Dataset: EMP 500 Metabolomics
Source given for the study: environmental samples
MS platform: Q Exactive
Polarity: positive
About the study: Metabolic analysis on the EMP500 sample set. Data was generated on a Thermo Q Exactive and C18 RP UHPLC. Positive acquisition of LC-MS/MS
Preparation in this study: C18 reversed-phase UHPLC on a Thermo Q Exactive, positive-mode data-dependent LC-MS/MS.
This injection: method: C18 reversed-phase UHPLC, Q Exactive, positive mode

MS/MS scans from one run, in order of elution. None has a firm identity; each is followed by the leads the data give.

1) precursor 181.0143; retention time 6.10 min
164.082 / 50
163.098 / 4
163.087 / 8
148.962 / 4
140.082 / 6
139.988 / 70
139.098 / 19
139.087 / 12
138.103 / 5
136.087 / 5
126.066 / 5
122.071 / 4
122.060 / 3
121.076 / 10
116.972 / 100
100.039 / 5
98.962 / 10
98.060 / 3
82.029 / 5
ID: Reads as inorganic or metal-containing ion. This scan alone may not settle the call. (p = 0.78)

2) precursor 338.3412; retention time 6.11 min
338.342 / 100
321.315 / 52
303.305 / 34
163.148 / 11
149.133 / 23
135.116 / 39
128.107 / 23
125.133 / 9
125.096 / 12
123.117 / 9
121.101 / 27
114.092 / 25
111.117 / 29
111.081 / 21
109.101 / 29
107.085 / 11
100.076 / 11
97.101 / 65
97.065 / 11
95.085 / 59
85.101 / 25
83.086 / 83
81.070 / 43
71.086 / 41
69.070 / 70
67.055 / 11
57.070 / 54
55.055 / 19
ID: Likely formula C22H43NO ([M+H]+, ion C22H44NO+). Likely class: Fatty Acyls. (p = 0.93).
Assigned peaks: 55.055 C4H7+ | 57.070 C4H9+ | 67.055 C5H7+ | 69.070 C5H9+ | 71.086 C5H11+ | 81.070 C6H9+ | 83.086 C6H11+ | 85.101 C6H13+ | 95.085 C7H11+ | 97.065 C6H9O+ | 97.101 C7H13+ | 100.076 C5H10NO+ | 107.085 C8H11+ | 109.101 C8H13+ | 111.081 C7H11O+ | 111.117 C8H15+ | 114.092 C6H12NO+ | 121.101 C9H13+ | 123.117 C9H15+ | 125.096 C8H13O+ | 125.133 C9H17+ | 128.107 C7H14NO+ | 135.116 C10H15+ | 149.133 C11H17+ | 163.148 C12H19+ | 303.305 C22H39+ loss of H2O + NH3 | 321.315 C22H41O+ loss of NH3 | 338.342 C22H44NO+ precursor

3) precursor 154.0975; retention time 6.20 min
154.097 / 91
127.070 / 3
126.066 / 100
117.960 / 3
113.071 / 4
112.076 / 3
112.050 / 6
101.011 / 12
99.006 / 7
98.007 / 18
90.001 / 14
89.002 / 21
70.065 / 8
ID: Likely formula C7H11N3O ([M+H]+, ion C7H12N3O+). (p = 0.80).
Assigned peaks: 70.065 C4H8N+ loss of C3H4N2O | 112.050 C4H6N3O+ loss of C3H6 | 126.066 C5H8N3O+ loss of C2H4 | 154.097 C7H12N3O+ precursor

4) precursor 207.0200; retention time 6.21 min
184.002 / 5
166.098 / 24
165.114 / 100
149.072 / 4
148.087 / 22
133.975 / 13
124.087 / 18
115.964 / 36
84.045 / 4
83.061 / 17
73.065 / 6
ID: No confident match or formula.

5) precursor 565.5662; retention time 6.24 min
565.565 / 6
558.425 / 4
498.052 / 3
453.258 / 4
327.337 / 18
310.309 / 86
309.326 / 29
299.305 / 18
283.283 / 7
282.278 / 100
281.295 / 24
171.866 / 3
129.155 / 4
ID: Likely N-[2-(hexadecanoylamino)ethyl]octadecanamide, CCCCCCCCCCCCCCCCCC(=O)NCCNC(=O)CCCCCCCCCCCCCCC or a close isomer (C36H72N2O2, [M+H]+). Likely class: Fatty Acyls. (p = 0.73).
Structure candidates for C36H72N2O2 [M+H]+, most likely first: N-[2-(hexadecanoylamino)ethyl]octadecanamide, CCCCCCCCCCCCCCCCCC(=O)NCCNC(=O)CCCCCCCCCCCCCCC (73%) | something else (27%)
Assigned peaks: 281.295 C18H37N2+ | 282.278 C18H36NO+ | 299.305 C18H39N2O+ | 309.326 C20H41N2+ | 310.309 C20H40NO+ | 327.337 C20H43N2O+ | 565.565 C36H73N2O2+ precursor

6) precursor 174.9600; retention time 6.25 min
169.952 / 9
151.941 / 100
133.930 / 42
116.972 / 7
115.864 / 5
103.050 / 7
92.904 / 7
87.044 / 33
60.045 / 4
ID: Reads as inorganic or metal-containing ion. (p = 0.80)

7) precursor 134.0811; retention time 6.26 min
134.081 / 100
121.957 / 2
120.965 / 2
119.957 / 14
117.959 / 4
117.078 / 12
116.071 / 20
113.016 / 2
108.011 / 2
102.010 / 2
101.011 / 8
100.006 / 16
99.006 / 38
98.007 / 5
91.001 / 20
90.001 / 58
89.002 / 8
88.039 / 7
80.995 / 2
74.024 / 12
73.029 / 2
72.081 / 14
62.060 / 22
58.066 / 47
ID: Likely formula C5H11NO3 ([M+H]+, ion C5H12NO3+).

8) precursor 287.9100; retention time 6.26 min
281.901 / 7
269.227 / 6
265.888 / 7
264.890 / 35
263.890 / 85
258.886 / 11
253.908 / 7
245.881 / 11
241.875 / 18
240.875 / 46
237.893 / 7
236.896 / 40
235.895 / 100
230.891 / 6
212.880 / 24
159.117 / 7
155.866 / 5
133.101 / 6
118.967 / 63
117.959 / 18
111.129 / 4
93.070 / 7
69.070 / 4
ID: Reads as inorganic or metal-containing ion. (p = 0.80)

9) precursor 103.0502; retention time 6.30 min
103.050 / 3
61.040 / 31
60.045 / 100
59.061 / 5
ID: [M+H]+ of C3H6N2O2, probably Acetylurea, CC(=O)NC(N)=O. (p = 0.80).
Structure candidates for C3H6N2O2 [M+H]+, most likely first: Acetylurea, CC(=O)NC(N)=O (80%) | something else (20%)
Assigned peaks: 59.061 C2H7N2+ loss of CO2 | 60.045 C2H6NO+ loss of HNCO | 103.050 C3H7N2O2+ precursor

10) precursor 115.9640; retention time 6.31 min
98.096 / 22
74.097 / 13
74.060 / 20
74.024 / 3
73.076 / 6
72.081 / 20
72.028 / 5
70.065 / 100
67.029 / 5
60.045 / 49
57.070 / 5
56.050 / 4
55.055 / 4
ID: No annotation.

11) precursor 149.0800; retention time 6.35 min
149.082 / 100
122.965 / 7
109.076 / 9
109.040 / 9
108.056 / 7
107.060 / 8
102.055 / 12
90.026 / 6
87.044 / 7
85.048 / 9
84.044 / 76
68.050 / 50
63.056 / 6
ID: Small ions: 107.060 C6H7N2+, 102.055 C4H8NO2+, 87.044 C4H7O2+, 84.044 C4H6NO+, 68.050 C4H6N+.

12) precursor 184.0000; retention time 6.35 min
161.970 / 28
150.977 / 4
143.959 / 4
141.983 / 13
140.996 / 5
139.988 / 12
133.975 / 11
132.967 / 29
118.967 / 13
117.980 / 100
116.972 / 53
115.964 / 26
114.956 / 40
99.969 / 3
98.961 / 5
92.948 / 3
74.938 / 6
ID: Reads as inorganic or metal-containing ion. (p = 0.80)

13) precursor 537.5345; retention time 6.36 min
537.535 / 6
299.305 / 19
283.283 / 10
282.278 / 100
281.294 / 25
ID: [M+H]+ of C34H68N2O2; a weak lead is N-[2-(hexadecanoylamino)ethyl]hexadecanamide, CCCCCCCCCCCCCCCC(=O)NCCNC(=O)CCCCCCCCCCCCCCC or something close to it. Likely class: Fatty Acyls. (p = 0.68).
Structure candidates for C34H68N2O2 [M+H]+, most likely first: N-[2-(hexadecanoylamino)ethyl]hexadecanamide, CCCCCCCCCCCCCCCC(=O)NCCNC(=O)CCCCCCCCCCCCCCC (68%) | something else (32%)
Assigned peaks: 281.294 C18H37N2+ | 282.278 C18H36NO+ | 299.305 C18H39N2O+ | 537.535 C34H69N2O2+ precursor

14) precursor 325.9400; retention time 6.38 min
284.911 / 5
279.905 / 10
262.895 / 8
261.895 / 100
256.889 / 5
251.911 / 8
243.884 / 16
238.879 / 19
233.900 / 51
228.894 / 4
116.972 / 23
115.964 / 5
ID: Reads as inorganic or metal-containing ion. (p = 0.80)

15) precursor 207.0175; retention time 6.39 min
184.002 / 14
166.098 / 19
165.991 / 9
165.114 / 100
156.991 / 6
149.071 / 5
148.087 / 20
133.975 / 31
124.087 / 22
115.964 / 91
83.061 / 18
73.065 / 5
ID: Reads as inorganic or metal-containing ion. This scan alone may not settle the call. (p = 0.78)

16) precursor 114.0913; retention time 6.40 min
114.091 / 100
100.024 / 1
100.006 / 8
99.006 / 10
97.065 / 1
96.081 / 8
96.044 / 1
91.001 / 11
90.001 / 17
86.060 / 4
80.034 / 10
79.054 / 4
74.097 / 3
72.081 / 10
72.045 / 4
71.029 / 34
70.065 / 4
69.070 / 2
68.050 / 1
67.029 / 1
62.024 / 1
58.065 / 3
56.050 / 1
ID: Composition C6H12NO+; not identified further.

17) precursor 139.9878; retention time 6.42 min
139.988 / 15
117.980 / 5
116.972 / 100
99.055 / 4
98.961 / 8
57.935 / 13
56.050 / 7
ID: Reads as inorganic or metal-containing ion. This scan alone may not settle the call. (p = 0.78)

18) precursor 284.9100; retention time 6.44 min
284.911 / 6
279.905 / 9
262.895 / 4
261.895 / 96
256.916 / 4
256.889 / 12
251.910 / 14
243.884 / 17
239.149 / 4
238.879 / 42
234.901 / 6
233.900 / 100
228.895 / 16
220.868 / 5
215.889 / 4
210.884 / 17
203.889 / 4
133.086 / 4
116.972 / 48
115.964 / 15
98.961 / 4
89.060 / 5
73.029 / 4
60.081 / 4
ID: Reads as inorganic or metal-containing ion. (p = 0.80)

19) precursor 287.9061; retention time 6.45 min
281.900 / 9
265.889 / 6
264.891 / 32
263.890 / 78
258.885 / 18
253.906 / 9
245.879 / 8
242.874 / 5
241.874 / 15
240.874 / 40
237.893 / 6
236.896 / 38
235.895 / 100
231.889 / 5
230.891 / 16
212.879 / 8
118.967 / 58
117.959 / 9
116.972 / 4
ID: Reads as inorganic or metal-containing ion. (p = 0.80)
